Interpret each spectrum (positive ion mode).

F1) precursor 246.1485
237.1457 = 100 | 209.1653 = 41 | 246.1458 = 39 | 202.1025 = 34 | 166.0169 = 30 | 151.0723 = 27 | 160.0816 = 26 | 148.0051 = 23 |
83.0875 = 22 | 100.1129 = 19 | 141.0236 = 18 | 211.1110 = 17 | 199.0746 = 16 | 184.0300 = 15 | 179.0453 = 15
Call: Ion formula probably C15H20NO2+. A better scan would help confirm this. Some main peaks are unassigned, so the spectrum may be mixed. Eluted at 115 s.

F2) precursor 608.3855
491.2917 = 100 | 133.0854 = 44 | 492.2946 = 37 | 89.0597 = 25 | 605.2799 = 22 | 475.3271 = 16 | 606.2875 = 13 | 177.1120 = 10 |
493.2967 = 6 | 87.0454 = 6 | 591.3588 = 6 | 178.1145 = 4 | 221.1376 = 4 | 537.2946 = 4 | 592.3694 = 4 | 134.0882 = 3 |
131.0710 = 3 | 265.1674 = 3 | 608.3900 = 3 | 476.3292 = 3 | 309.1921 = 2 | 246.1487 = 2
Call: Ion formula C26H58NO14+; adduct and structure open. Eluted at 212 s.

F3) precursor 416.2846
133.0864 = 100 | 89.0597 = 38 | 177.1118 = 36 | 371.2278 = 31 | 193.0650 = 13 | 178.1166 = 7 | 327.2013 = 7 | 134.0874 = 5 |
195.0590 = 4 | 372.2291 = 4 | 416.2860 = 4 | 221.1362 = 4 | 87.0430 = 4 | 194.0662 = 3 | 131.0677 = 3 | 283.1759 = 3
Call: C18H42NO9+; most likely C18H38O9 as [M+NH4]+. No structure assigned. Class: Organooxygen compounds. Eluted at 178 s.
Peaks: 89.0597: C4H9O2+; 133.0864: C6H13O3+; 177.1118: C8H17O4+; 327.2013: C14H31O8+ (C4H11NO lost); 371.2278: C16H35O9+ (C2H7N lost); 416.2860: C18H42NO9+ (precursor)
Ranked candidates for C18H38O9 [M+NH4]+: 3,6,9,12,15,18,21,24-octaoxahexacosan-1-ol, CCOCCOCCOCCOCCOCCOCCOCCOCCO: 0.41; other: 0.59

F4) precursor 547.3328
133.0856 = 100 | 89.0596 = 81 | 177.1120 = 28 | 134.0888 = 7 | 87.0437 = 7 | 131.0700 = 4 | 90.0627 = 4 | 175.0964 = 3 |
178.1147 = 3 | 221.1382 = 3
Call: Likely dodecaethylene glycol, OCCOCCOCCOCCOCCOCCOCCOCCOCCOCCOCCOCCO (C24H50O13, [M+H]+). Class: Organooxygen compounds. Eluted at 205 s.
Peaks: 87.0437: C4H7O2+; 89.0596: C4H9O2+; 131.0700: C6H11O3+; 133.0856: C6H13O3+; 177.1120: C8H17O4+
Ranked candidates for C24H50O13 [M+H]+: dodecaethylene glycol, OCCOCCOCCOCCOCCOCCOCCOCCOCCOCCOCCOCCO: 0.83; other: 0.17

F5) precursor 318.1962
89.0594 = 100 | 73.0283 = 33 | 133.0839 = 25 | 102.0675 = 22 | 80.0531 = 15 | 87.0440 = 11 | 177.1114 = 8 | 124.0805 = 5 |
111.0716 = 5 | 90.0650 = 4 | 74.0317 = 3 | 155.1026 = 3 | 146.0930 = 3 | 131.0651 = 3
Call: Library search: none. No formula scored well. Low-mass fragments fit 89.0594 C4H9O2+, 87.0440 C4H7O2+, 73.0283 C3H5O2+. Eluted at 215 s.

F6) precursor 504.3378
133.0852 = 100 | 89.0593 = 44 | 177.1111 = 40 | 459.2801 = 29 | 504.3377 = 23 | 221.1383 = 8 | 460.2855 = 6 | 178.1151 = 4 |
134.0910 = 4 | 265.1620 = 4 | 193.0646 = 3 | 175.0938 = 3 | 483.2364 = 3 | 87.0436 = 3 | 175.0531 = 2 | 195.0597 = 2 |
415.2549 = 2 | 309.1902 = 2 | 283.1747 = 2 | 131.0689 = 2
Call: Tentatively CCOCCOCCOCCOCCOCCOCCOCCOCCOCCOCCO (C22H46O11, [M+NH4]+). Class: Organooxygen compounds. Eluted at 193 s.
Peaks: 89.0593: C4H9O2+; 133.0852: C6H13O3+; 177.1111: C8H17O4+; 221.1383: C10H21O5+; 459.2801: C20H43O11+ (C2H7N lost); 504.3377: C22H50NO11+ (precursor)
Ranked candidates for C22H46O11 [M+NH4]+: CCOCCOCCOCCOCCOCCOCCOCCOCCOCCOCCO: 0.62; OCCOCCOCCOCCOCCCCOCCOCCOCCOCCOCCO: 0.03; other: 0.35

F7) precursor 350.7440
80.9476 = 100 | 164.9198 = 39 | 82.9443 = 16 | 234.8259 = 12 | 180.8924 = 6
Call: Reads as inorganic or metal-containing ion. Eluted at 15 s.

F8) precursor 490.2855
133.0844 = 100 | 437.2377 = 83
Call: Ion formula C20H44NO12+; adduct and structure open. A better scan would help confirm this. Eluted at 196 s.

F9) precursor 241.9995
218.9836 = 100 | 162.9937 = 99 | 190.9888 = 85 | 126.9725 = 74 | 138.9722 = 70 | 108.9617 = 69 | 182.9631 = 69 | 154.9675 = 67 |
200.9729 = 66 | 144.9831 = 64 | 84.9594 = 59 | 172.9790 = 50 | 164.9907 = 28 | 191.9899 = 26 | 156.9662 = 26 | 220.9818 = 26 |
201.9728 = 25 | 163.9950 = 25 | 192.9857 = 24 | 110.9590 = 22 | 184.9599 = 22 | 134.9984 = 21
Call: Reads as inorganic or metal-containing ion. Eluted at 12 s.

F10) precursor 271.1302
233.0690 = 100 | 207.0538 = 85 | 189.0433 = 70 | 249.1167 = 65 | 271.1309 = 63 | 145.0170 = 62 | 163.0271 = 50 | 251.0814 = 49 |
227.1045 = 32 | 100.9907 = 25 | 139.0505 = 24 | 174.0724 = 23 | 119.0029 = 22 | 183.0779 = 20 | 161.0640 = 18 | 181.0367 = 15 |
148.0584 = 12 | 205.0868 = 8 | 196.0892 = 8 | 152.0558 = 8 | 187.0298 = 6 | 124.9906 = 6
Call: Probably not a sample metabolite as such: calcium adduct ion, CaC9H24N2O3Na+. Eluted at 201 s.

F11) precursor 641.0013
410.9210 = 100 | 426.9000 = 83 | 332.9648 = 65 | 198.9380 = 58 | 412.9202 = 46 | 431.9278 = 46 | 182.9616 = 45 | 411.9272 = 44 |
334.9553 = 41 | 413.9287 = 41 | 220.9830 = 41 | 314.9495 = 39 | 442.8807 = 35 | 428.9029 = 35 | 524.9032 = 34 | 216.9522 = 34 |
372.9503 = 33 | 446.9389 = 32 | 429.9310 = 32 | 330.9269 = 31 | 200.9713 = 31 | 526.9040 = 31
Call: Reads as inorganic or metal-containing ion. Eluted at 12 s.

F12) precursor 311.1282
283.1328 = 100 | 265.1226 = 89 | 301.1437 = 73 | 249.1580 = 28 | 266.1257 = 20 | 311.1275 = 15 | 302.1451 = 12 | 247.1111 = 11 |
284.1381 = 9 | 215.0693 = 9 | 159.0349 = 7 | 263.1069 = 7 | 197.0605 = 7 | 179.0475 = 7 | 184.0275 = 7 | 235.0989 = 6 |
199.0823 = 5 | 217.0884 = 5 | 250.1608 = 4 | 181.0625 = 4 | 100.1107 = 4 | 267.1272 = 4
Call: Ion formula probably C19H19O4+. Eluted at 116 s.
Peaks: 215.0693: C13H11O3+ (C6H8O lost); 247.1111: C18H15O+ (CH2O2 + H2O lost); 263.1069: C18H15O2+ (CH4O2 lost); 265.1226: C18H17O2+ (CH2O2 lost); 283.1328: C18H19O3+ (CO lost); 311.1275: C19H19O4+ (precursor)

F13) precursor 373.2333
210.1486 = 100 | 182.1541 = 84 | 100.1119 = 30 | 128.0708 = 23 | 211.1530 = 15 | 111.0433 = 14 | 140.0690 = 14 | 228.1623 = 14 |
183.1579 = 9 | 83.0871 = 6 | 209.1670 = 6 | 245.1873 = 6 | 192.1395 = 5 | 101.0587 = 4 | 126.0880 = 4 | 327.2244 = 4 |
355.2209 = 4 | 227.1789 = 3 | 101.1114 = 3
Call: Likely O=C(O)CCCCC(=O)NCCCCCCNC(=O)CCCCC(=O)O (C18H32N2O6, [M+H]+). Eluted at 202 s.
Peaks: 100.1119: C6H14N+; 101.0587: C5H9O2+; 111.0433: C6H7O2+; 128.0708: C6H10NO2+; 182.1541: C11H20NO+; 210.1486: C12H20NO2+; 228.1623: C15H20N2+•
Ranked candidates for C18H32N2O6 [M+H]+: O=C(O)CCCCC(=O)NCCCCCCNC(=O)CCCCC(=O)O: 0.78; other: 0.22

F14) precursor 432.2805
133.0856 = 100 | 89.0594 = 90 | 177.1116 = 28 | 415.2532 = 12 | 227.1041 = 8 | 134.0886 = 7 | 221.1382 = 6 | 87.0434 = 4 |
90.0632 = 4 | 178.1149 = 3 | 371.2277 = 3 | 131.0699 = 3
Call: Likely Nonaethylene glycol, OCCOCCOCCOCCOCCOCCOCCOCCOCCO (C18H38O10, [M+NH4]+). Class: Organooxygen compounds. Eluted at 187 s.
Peaks: 87.0434: C4H7O2+; 89.0594: C4H9O2+; 133.0856: C6H13O3+; 177.1116: C8H17O4+; 221.1382: C10H21O5+; 415.2532: C18H39O10+ (NH3 lost)
Ranked candidates for C18H38O10 [M+NH4]+: Nonaethylene glycol, OCCOCCOCCOCCOCCOCCOCCOCCOCCO: 0.88; other: 0.12

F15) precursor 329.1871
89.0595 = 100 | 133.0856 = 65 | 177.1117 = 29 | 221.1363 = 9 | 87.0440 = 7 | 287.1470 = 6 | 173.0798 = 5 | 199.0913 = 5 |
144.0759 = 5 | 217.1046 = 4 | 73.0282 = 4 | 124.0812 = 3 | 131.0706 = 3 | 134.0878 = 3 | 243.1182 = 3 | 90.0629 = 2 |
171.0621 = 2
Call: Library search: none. Candidate ion formulas, none certain: C17H30O4P+ (score 0.12, explains 56%). Low-mass fragments fit 133.0856 C6H13O3+, 89.0595 C4H9O2+, 87.0440 C4H7O2+. Eluted at 215 s.

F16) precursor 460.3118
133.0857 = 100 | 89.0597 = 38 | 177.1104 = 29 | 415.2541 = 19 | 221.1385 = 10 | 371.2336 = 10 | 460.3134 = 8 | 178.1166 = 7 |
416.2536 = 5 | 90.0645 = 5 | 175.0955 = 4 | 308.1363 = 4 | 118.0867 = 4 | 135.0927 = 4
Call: Tentatively PEG-10EO, CCOCCOCCOCCOCCOCCOCCOCCOCCOCCO (C20H42O10, [M+NH4]+). Class: Organooxygen compounds. Eluted at 187 s.
Peaks: 89.0597: C4H9O2+; 133.0857: C6H13O3+; 175.0955: C8H15O4+; 221.1385: C10H21O5+; 415.2541: C18H39O10+ (C2H7N lost); 460.3134: C20H46NO10+ (precursor)
Ranked candidates for C20H42O10 [M+NH4]+: PEG-10EO, CCOCCOCCOCCOCCOCCOCCOCCOCCOCCO: 0.53; other: 0.47

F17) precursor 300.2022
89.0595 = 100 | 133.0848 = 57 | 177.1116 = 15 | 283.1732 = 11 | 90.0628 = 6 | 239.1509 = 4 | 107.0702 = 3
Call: Likely Hexaethylene glycol, OCCOCCOCCOCCOCCOCCO (C12H26O7, [M+NH4]+). A better scan would help confirm this. Eluted at 151 s.
Peaks: 89.0595: C4H9O2+; 133.0848: C6H13O3+
Ranked candidates for C12H26O7 [M+NH4]+: Hexaethylene glycol, OCCOCCOCCOCCOCCOCCO: 0.80; other: 0.20

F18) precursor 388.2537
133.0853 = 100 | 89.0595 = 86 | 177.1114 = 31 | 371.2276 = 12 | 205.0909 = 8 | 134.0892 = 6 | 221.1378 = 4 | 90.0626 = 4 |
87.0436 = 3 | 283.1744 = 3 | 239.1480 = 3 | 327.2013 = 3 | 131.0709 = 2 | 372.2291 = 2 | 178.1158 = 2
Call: Likely Octaethylene glycol, OCCOCCOCCOCCOCCOCCOCCOCCO (C16H34O9, [M+NH4]+). Class: Organooxygen compounds. Eluted at 177 s.
Peaks: 89.0595: C4H9O2+; 133.0853: C6H13O3+; 177.1114: C8H17O4+; 371.2276: C16H35O9+ (NH3 lost)
Ranked candidates for C16H34O9 [M+NH4]+: Octaethylene glycol, OCCOCCOCCOCCOCCOCCOCCOCCO: 0.89; other: 0.11

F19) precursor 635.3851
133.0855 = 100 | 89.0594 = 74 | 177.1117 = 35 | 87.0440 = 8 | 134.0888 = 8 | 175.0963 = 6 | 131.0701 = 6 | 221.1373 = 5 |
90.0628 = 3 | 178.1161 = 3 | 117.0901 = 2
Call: Likely HO-PEG14-OH, OCCOCCOCCOCCOCCOCCOCCOCCOCCOCCOCCOCCOCCOCCO (C28H58O15, [M+H]+). Class: Organooxygen compounds. Eluted at 215 s.
Peaks: 87.0440: C4H7O2+; 89.0594: C4H9O2+; 131.0701: C6H11O3+; 133.0855: C6H13O3+; 175.0963: C8H15O4+; 177.1117: C8H17O4+; 221.1373: C10H21O5+
Ranked candidates for C28H58O15 [M+H]+: HO-PEG14-OH, OCCOCCOCCOCCOCCOCCOCCOCCOCCOCCOCCOCCOCCOCCO: 0.82; other: 0.18

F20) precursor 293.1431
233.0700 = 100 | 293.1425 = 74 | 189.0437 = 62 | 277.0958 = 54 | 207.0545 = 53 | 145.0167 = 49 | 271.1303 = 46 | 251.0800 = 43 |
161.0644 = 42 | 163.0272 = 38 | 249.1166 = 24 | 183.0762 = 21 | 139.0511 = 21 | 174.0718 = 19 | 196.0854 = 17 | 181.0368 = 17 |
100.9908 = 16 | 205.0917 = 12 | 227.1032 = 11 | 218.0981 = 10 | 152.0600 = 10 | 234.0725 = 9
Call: Probably not a sample metabolite as such: calcium adduct ion, CaC15H25O3+. Eluted at 206 s.

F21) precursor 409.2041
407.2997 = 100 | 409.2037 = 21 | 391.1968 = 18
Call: Ion formula probably C23H29N4OS+. A better scan would help confirm this. Some main peaks are unassigned, so the spectrum may be mixed. Eluted at 173 s.

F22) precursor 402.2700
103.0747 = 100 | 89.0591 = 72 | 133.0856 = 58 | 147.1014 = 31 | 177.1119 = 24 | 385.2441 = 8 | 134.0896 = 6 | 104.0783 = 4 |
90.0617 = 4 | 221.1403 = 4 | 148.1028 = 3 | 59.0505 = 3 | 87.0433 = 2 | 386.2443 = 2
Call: Likely COCCOCCOCCOCCOCCOCCOCCOCCO (C17H36O9, [M+NH4]+). Class: Organooxygen compounds. Eluted at 198 s.
Peaks: 89.0591: C4H9O2+; 103.0747: C5H11O2+; 133.0856: C6H13O3+; 147.1014: C7H15O3+; 177.1119: C8H17O4+; 385.2441: C17H37O9+ (NH3 lost)
Ranked candidates for C17H36O9 [M+NH4]+: COCCOCCOCCOCCOCCOCCOCCOCCO: 0.77; other: 0.23

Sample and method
Source given for the study: Marine Sediment
Mass spectrometer: impact
Extract: 50% methanol
Material: marine reef sediment
Method: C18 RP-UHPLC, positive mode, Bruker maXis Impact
Study: SEED Sediment Samples Dec 2018
